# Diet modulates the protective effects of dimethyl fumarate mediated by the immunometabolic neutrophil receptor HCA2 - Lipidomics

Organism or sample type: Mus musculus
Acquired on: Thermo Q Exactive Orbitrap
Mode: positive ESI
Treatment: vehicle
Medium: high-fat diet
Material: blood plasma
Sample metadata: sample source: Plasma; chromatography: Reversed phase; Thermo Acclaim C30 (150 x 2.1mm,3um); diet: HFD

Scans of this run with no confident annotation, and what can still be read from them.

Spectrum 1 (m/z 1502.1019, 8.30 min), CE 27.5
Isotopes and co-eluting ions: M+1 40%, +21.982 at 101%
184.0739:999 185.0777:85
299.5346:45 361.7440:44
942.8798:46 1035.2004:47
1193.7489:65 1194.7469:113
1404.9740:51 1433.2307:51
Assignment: Likely the lipid PC O-34:4 (C42H78NO7P, [2M+Na]+). Another ion of the same compound would help confirm this. (p = 0.79).
Fragment ions: 1193.7489 C62H112N2NaO14P2+

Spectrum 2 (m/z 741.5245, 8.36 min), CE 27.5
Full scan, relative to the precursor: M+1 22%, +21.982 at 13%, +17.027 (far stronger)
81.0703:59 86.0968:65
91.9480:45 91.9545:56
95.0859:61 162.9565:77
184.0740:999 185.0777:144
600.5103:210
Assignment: Ion formula C41H75NO8P+; adduct and structure open. The selected precursor is its M+1 isotope peak. (p = 0.98)

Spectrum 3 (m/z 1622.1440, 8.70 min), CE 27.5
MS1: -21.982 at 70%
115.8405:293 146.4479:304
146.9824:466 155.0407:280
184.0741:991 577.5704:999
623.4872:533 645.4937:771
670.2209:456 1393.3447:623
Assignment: Tentative composition C88H164N2NaO18P2+. Another ion of the same compound would help confirm this. Much of the strong signal is not assigned to this ion.
